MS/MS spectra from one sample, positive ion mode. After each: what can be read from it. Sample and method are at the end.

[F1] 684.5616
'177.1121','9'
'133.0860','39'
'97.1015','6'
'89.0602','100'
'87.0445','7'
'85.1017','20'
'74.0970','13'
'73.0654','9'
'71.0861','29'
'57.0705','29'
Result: Tentatively CCCCCCCCCCCCCCCCCCOCCOCCOCCOCCOCCOCCOCCOCCOCCO or a related isomer (C36H74O10, [M+NH4]+). Likely class: Organooxygen compounds. Confidence 0.55. tR 854 s.
Peak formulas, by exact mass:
- 97.1015 = C7H13+
- 87.0445 = C4H7O2+
- 85.1017 = C6H13+
- 73.0654 = C4H9O+
- 71.0861 = C5H11+
- 57.0705 = C4H9+
Candidates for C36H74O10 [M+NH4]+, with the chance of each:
- CCCCCCCCCCCCCCCCCCOCCOCCOCCOCCOCCOCCOCCOCCOCCO 0.55
- other 0.45

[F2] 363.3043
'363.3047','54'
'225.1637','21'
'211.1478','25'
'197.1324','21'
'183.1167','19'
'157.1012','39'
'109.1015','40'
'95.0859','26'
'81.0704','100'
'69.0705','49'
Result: Best ion formula, uncertain: C27H39+. Confidence 0.78. tR 855 s.
Peak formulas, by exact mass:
- 363.3047 = C27H39+ precursor
- 225.1637 = C17H21+
- 211.1478 = C16H19+
- 197.1324 = C15H17+
- 183.1167 = C14H15+
- 157.1012 = C12H13+
- 109.1015 = C8H13+
- 95.0859 = C7H11+
- 81.0704 = C6H9+
- 69.0705 = C5H9+

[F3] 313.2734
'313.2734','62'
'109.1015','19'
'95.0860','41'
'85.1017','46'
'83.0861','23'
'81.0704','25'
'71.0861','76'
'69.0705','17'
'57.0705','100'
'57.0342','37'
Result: A weak lead: MG 16:0, C19H38O4, [M+H-H2O]+. Confidence 0.62. tR 856 s.
Peak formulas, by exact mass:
- 313.2734 = C19H37O3+ precursor
- 109.1015 = C8H13+
- 95.0860 = C7H11+
- 85.1017 = C6H13+
- 83.0861 = C6H11+
- 81.0704 = C6H9+
- 71.0861 = C5H11+
- 69.0705 = C5H9+
- 57.0705 = C4H9+
- 57.0342 = C3H5O+

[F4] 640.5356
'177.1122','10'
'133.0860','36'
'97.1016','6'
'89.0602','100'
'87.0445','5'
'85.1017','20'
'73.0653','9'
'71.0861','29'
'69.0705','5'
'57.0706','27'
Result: Tentatively CCCCCCCCCCCCCCCCCCOCCOCCOCCOCCOCCOCCOCCOCCO or a related isomer (C34H70O9, [M+NH4]+). Confidence 0.62. tR 857 s.
Peak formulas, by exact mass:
- 97.1016 = C7H13+
- 87.0445 = C4H7O2+
- 85.1017 = C6H13+
- 73.0653 = C4H9O+
- 71.0861 = C5H11+
- 69.0705 = C5H9+
- 57.0706 = C4H9+
Candidates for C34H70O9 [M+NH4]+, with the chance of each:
- CCCCCCCCCCCCCCCCCCOCCOCCOCCOCCOCCOCCOCCOCCO 0.62
- other 0.38

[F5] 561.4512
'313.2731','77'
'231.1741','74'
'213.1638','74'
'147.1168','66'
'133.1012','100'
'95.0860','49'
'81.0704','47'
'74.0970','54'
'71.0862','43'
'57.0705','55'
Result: C35H61O5+; most likely C35H60O5 as [M+H]+. No structure assigned. Confidence 0.86. tR 857 s.
Peak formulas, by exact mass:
- 231.1741 = C16H23O+
- 213.1638 = C16H21+
- 147.1168 = C11H15+
- 133.1012 = C10H13+
- 95.0860 = C7H11+
- 81.0704 = C6H9+
- 71.0862 = C5H11+
- 57.0705 = C4H9+

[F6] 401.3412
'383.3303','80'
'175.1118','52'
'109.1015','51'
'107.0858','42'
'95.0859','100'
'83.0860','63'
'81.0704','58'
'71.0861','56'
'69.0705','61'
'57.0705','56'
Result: C27H45O2+; most likely C27H44O2 as [M+H]+. No structure assigned. Confidence 0.81. tR 858 s.
Peak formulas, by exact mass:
- 175.1118 = C12H15O+
- 109.1015 = C8H13+
- 107.0858 = C8H11+
- 95.0859 = C7H11+
- 83.0860 = C6H11+
- 81.0704 = C6H9+
- 71.0861 = C5H11+
- 69.0705 = C5H9+
- 57.0705 = C4H9+
Candidates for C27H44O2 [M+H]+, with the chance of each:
- 5alpha-Cholestane-3,6-dione, CC(C)CCCC(C)C1CCC2C3CC(=O)C4CC(=O)CCC4(C)C3CCC12C 0.13
- CC(C)CCCC(C)C1CCC2C3CCC4(O)C(=O)C=CCC4(C)C3CCC12C 0.07
- CC(C)CCCC(C)C1CCC2C3C(C=O)=C4CC(O)CCC4(C)C3CCC12C 0.04
- alfacalcidol, C=C1C(=CC=C2CCCC3(C)C2CCC3C(C)CCCC(C)C)CC(O)CC1O 0.04
- CC(C)CCCC(C)C1CCC2C3CCC45OC4C(=O)CCC5(C)C3CCC12C 0.03
- other 0.69

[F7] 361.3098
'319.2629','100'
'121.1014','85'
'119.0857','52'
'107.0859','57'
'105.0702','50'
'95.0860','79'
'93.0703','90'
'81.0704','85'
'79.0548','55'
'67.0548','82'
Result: Composition C24H41O2+; not identified further. Confidence 1.00. tR 858 s.
Peak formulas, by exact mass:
- 121.1014 = C9H13+
- 119.0857 = C9H11+
- 107.0859 = C8H11+
- 105.0702 = C8H9+
- 95.0860 = C7H11+
- 93.0703 = C7H9+
- 81.0704 = C6H9+
- 79.0548 = C6H7+
- 67.0548 = C5H7+

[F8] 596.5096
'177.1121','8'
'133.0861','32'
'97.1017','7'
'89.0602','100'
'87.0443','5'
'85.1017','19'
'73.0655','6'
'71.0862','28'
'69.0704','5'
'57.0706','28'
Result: Tentatively CCCCCCCCCCCCCCCCCCOCCOCCOCCOCCOCCOCCOCCO or a related isomer (C32H66O8, [M+NH4]+). Confidence 0.50. tR 858 s.
Peak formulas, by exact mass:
- 97.1017 = C7H13+
- 87.0443 = C4H7O2+
- 85.1017 = C6H13+
- 73.0655 = C4H9O+
- 71.0862 = C5H11+
- 69.0704 = C5H9+
- 57.0706 = C4H9+
Candidates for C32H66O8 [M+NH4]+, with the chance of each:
- CCCCCCCCCCCCCCCCCCOCCOCCOCCOCCOCCOCCOCCO 0.50
- other 0.50

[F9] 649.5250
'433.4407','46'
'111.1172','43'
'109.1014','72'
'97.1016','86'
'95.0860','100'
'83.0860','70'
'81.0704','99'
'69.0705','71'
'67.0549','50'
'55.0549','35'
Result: Tentatively 1-(O-glucopyranosyl)-(1,3R,27S,29R)-triacontanetetrol, CC(O)CC(O)CCCCCCCCCCCCCCCCCCCCCCCC(O)CCOC1OC(CO)C(O)C(O)C1O or a related isomer (C36H72O9, [M+H]+). Confidence 0.51. tR 860 s.
Peak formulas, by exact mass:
- 111.1172 = C8H15+
- 109.1014 = C8H13+
- 97.1016 = C7H13+
- 95.0860 = C7H11+
- 83.0860 = C6H11+
- 81.0704 = C6H9+
- 69.0705 = C5H9+
- 67.0549 = C5H7+
- 55.0549 = C4H7+
Candidates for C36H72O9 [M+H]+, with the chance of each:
- 1-(O-glucopyranosyl)-(1,3R,27S,29R)-triacontanetetrol, CC(O)CC(O)CCCCCCCCCCCCCCCCCCCCCCCC(O)CCOC1OC(CO)C(O)C(O)C1O 0.29
- other 0.71

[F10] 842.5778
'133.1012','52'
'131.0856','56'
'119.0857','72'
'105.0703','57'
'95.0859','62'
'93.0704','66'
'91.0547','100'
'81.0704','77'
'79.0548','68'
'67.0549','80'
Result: Fragments with one fitting formula: 133.1012 C10H13+, 131.0856 C10H11+, 119.0857 C9H11+, 105.0703 C8H9+, 95.0859 C7H11+, 93.0704 C7H9+, 91.0547 C7H7+, 81.0704 C6H9+, 79.0548 C6H7+, 67.0549 C5H7+. tR 860 s.

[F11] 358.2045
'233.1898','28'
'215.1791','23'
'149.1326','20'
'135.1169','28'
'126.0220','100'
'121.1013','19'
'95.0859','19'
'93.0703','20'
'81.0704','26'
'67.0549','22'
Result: A weak lead: FA 16:3 amide of taurine, C18H31NO4S, [M+H]+. Confidence 0.77. tR 860 s.
Peak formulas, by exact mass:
- 233.1898 = C16H25O+
- 215.1791 = C16H23+
- 149.1326 = C11H17+
- 135.1169 = C10H15+
- 126.0220 = C2H8NO3S+
- 121.1013 = C9H13+
- 95.0859 = C7H11+
- 93.0703 = C7H9+
- 81.0704 = C6H9+
- 67.0549 = C5H7+

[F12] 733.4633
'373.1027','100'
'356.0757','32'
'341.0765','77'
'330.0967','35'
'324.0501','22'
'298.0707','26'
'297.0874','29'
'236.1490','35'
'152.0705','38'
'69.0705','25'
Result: Fragments with one fitting formula: 152.0705 C8H10NO2+, 69.0705 C5H9+. tR 860 s.

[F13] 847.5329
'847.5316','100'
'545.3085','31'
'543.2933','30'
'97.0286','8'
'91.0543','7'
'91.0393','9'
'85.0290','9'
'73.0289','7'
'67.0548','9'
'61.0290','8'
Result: Fragments with one fitting formula: 97.0286 C5H5O2+, 91.0543 C7H7+, 91.0393 C3H7O3+, 85.0290 C4H5O2+, 73.0289 C3H5O2+, 67.0548 C5H7+, 61.0290 C2H5O2+. tR 861 s.

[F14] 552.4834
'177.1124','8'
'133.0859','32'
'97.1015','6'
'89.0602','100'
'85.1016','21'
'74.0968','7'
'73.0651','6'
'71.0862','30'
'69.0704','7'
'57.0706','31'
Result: Tentatively CCCCCCCCCCCCCCCCCCOCCOCCOCCOCCOCCOCCO or a related isomer (C30H62O7, [M+NH4]+). Confidence 0.66. tR 861 s.
Peak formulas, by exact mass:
- 97.1015 = C7H13+
- 85.1016 = C6H13+
- 73.0651 = C4H9O+
- 71.0862 = C5H11+
- 69.0704 = C5H9+
- 57.0706 = C4H9+
Candidates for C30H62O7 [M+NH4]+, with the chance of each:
- CCCCCCCCCCCCCCCCCCOCCOCCOCCOCCOCCOCCO 0.66
- other 0.34

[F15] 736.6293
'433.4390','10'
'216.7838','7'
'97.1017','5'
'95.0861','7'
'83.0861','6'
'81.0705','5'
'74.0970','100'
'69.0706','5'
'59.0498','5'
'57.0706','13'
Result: Candidate ion formulas, none certain: C41H86NO9+ (score 0.43, explains 59%). Fragments with one fitting formula: 95.0861 C7H11+, 83.0861 C6H11+, 81.0705 C6H9+, 74.0970 C4H12N+. tR 862 s.

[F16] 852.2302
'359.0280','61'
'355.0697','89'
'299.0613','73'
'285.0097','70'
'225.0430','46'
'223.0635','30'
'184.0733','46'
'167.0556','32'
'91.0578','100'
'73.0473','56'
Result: Likely siloxane background ion. Confidence 0.95. tR 862 s.

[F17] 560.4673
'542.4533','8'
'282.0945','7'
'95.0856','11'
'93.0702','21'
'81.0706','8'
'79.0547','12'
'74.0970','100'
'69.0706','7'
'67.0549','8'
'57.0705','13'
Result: Candidate ion formulas, none certain: C35H62NO4+ (score 0.94, explains 53%). Top candidate: [M+H]+ of C35H61NO4. If C35H62NO4+: peaks explained: 95.0856 C7H11+, 93.0702 C7H9+, 81.0706 C6H9+, 79.0547 C6H7+, 74.0970 C4H12N+, 69.0706 C5H9+, 67.0549 C5H7+, 57.0705 C4H9+. tR 864 s.

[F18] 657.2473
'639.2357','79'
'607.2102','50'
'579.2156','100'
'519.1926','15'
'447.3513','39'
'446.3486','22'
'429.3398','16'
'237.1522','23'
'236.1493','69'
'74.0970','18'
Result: Fragments with one fitting formula: 74.0970 C4H12N+. tR 865 s.

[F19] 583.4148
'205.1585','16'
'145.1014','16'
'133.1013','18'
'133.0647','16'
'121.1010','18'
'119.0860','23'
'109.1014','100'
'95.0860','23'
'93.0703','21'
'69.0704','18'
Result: C40H55O3+; most likely C40H54O3 as [M+H]+. No structure assigned. Confidence 0.88. tR 866 s.
Peak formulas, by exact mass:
- 205.1585 = C14H21O+
- 145.1014 = C11H13+
- 133.1013 = C10H13+
- 133.0647 = C9H9O+
- 121.1010 = C9H13+
- 119.0860 = C9H11+
- 109.1014 = C8H13+
- 95.0860 = C7H11+
- 93.0703 = C7H9+
- 69.0704 = C5H9+
Candidates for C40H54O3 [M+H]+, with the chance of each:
- CC(C#CC1=C(C)CC(O)CC1(C)C)=CC=CC(C)=CC=CC=C(C)C=CC=C(C)C=CC(=O)C1(C)CC(O)CC1(C)C (in silico) 0.10
- CC(C=CC=C(C)C=CC1=C(C)C(=O)CCC1(C)C)=CC=CC=C(C)C=CC=C(C)C=CC1C(C)C(=O)C(O)CC1(C)C 0.06
- other 0.84

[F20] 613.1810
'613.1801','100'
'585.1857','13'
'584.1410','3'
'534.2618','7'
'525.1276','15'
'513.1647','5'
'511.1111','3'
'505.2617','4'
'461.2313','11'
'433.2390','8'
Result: Unknown. tR 867 s.

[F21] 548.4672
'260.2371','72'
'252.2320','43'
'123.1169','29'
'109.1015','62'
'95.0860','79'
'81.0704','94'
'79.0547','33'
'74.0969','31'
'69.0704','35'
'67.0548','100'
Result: A weak lead: Cer 34:4;O3, C34H61NO4, [M+H]+. Confidence 0.79. tR 867 s.
Peak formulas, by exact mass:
- 260.2371 = C18H30N+
- 252.2320 = C16H30NO+
- 123.1169 = C9H15+
- 109.1015 = C8H13+
- 95.0860 = C7H11+
- 81.0704 = C6H9+
- 79.0547 = C6H7+
- 74.0969 = C4H12N+
- 69.0704 = C5H9+
- 67.0548 = C5H7+

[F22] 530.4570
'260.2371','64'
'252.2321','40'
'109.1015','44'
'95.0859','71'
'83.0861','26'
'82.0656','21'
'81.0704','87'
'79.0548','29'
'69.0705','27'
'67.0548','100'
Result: C34H60NO3+; most likely C34H59NO3 as [M+H]+. No structure assigned. Likely class: Fatty Acyls. Confidence 0.81. tR 868 s.
Peak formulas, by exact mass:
- 260.2371 = C18H30N+
- 252.2321 = C16H30NO+
- 109.1015 = C8H13+
- 95.0859 = C7H11+
- 83.0861 = C6H11+
- 82.0656 = C5H8N+
- 81.0704 = C6H9+
- 79.0548 = C6H7+
- 69.0705 = C5H9+
- 67.0548 = C5H7+

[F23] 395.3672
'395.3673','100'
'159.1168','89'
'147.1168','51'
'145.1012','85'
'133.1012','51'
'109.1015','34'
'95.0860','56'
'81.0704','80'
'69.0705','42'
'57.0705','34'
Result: C29H47+; most likely C29H50O2 as [M+H-2H2O]+. No structure assigned. Confidence 0.86. tR 872 s.
Peak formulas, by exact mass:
- 395.3673 = C29H47+ precursor
- 159.1168 = C12H15+
- 147.1168 = C11H15+
- 145.1012 = C11H13+
- 133.1012 = C10H13+
- 109.1015 = C8H13+
- 95.0860 = C7H11+
- 81.0704 = C6H9+
- 69.0705 = C5H9+
- 57.0705 = C4H9+

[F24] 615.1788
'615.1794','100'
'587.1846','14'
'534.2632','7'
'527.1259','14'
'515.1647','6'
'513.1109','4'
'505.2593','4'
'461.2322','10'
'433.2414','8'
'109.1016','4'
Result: Losses from the precursor: CO to 587.1846. Fragments with one fitting formula: 109.1016 C8H13+. tR 873 s.

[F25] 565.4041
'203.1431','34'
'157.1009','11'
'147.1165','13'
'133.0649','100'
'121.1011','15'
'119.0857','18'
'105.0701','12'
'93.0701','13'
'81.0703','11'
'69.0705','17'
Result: [M+H]+ of C40H52O2, probably Canthaxanthin (Euglenanone), CC(C=CC=C(C)C=CC1=C(C)C(=O)CCC1(C)C)=CC=CC=C(C)C=CC=C(C)C=CC1=C(C)C(=O)CCC1(C)C. Confidence 0.71. tR 874 s.
Peak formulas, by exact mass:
- 203.1431 = C14H19O+
- 157.1009 = C12H13+
- 147.1165 = C11H15+
- 133.0649 = C9H9O+
- 121.1011 = C9H13+
- 119.0857 = C9H11+
- 105.0701 = C8H9+
- 93.0701 = C7H9+
- 81.0703 = C6H9+
- 69.0705 = C5H9+
Candidates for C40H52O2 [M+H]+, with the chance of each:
- Canthaxanthin (Euglenanone), CC(C=CC=C(C)C=CC1=C(C)C(=O)CCC1(C)C)=CC=CC=C(C)C=CC=C(C)C=CC1=C(C)C(=O)CCC1(C)C 0.71
- CC(C=CC=C(C)C=CC1=CC(=O)C(C)CC1(C)C)=CC=CC=C(C)C=CC=C(C)C=CC1=C(C)C(=O)CCC1(C)C 0.05
- CC(C=CC=C(C)C=CC1=C(C)C(=O)CCC1(C)C)=CC=CC=C(C)C=CC=C(C)C=CC1C=C(C)C(=O)CC1(C)C 0.03
- other 0.21

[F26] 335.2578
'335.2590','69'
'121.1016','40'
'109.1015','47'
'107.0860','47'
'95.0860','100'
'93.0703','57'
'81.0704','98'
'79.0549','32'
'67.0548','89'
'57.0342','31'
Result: A weak lead: MG 18:3, C21H36O4, [M+H-H2O]+. Confidence 0.68. tR 875 s.
Peak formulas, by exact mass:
- 335.2590 = C21H35O3+ precursor
- 121.1016 = C9H13+
- 109.1015 = C8H13+
- 107.0860 = C8H11+
- 95.0860 = C7H11+
- 93.0703 = C7H9+
- 81.0704 = C6H9+
- 79.0549 = C6H7+
- 67.0548 = C5H7+
- 57.0342 = C3H5O+

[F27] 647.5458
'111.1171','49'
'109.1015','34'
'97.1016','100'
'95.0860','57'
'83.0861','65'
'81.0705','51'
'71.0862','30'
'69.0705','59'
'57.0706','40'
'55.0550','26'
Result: Candidate ion formulas, none certain: C37H75O8+ (score 0.62, explains 74%). Top candidate: [M+H]+ of C37H74O8. If C37H75O8+: assigned ions: 111.1171 C8H15+, 109.1015 C8H13+, 97.1016 C7H13+, 95.0860 C7H11+, 83.0861 C6H11+, 81.0705 C6H9+, 71.0862 C5H11+, 69.0705 C5H9+, 57.0706 C4H9+, 55.0550 C4H7+. tR 875 s.

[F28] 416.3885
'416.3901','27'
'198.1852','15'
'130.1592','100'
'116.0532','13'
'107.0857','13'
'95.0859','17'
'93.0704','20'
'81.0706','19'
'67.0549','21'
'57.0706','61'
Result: C28H50NO+; most likely C28H49NO as [M+H]+. No structure assigned. Confidence 0.82. tR 876 s.
Peak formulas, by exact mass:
- 416.3901 = C28H50NO+ precursor
- 198.1852 = C12H24NO+
- 130.1592 = C8H20N+
- 107.0857 = C8H11+
- 95.0859 = C7H11+
- 93.0704 = C7H9+
- 81.0706 = C6H9+
- 67.0549 = C5H7+
- 57.0706 = C4H9+
Candidates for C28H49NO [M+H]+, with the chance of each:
- CCCCCC=CCC=CCC=CCC=CCCCC(=O)N(CCCC)CCCC (in silico) 0.09
- CCCCCC=CCC=CCC=CCC=CCCCC(=O)NCCCCCCCC (in silico) 0.08
- other 0.83

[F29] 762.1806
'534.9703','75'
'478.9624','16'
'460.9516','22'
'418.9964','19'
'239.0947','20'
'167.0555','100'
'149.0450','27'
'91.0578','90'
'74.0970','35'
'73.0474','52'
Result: Fragments with one fitting formula: 149.0450 C5H9O5+, 74.0970 C4H12N+. tR 877 s.

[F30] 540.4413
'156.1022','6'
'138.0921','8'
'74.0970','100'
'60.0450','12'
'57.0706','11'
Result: Candidate ion formulas, none certain: C35H58NO3+ (score 0.74, explains 52%). Top candidate: [M+H]+ of C35H57NO3. If C35H58NO3+: fragments: 156.1022 C8H14NO2+, 138.0921 C8H12NO+, 74.0970 C4H12N+, 60.0450 C2H6NO+, 57.0706 C4H9+. tR 879 s.

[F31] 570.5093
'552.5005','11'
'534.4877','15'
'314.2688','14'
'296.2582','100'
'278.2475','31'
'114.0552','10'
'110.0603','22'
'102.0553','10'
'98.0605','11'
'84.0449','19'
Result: A weak lead: Cer 34:1;O4, C34H67NO5, [M+H]+. Confidence 0.80. tR 879 s.
Peak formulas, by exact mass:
- 552.5005 = C34H66NO4+ (H2O lost)
- 314.2688 = C18H36NO3+
- 296.2582 = C18H34NO2+
- 114.0552 = C5H8NO2+
- 110.0603 = C6H8NO+
- 102.0553 = C4H8NO2+
- 98.0605 = C5H8NO+
- 84.0449 = C4H6NO+

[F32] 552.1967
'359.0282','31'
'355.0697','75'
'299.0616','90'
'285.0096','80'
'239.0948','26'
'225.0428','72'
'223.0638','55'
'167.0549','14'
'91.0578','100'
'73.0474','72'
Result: Likely siloxane background ion. Confidence 0.95. tR 880 s.

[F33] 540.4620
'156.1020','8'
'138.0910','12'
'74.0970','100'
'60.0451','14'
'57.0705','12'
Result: Candidate ion formulas, none certain: C32H62NO5+ (score 0.94, explains 44%). Top candidate: [M+H]+ of C32H61NO5. If C32H62NO5+: fragment formulas: 156.1020 C8H14NO2+, 138.0910 C8H12NO+, 74.0970 C4H12N+, 60.0451 C2H6NO+, 57.0705 C4H9+. tR 884 s.

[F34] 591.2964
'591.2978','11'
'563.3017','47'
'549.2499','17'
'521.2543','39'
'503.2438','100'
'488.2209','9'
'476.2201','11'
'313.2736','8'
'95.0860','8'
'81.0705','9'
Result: Candidate ion formulas, none certain: C35H43O8+ (score 0.15, explains 90%). Losses from the precursor: C3H6 to 549.2499. Fragments with one fitting formula: 95.0860 C7H11+, 81.0705 C6H9+. tR 885 s.

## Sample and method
Organism: Rivularia sp.
Acquired on: Q Exactive HF
Preparation in this study: Methanol extract or standards injected on Kinetex C18 micro-flow column (150x1 mm) with water/acetonitrile 0.1% formic acid gradient; post-column ammonium acetate make-up and chymotrypsin infusion; Q Exactive HF, positive mode.
Material: cyanobacterial biofilm crude extract
Dataset: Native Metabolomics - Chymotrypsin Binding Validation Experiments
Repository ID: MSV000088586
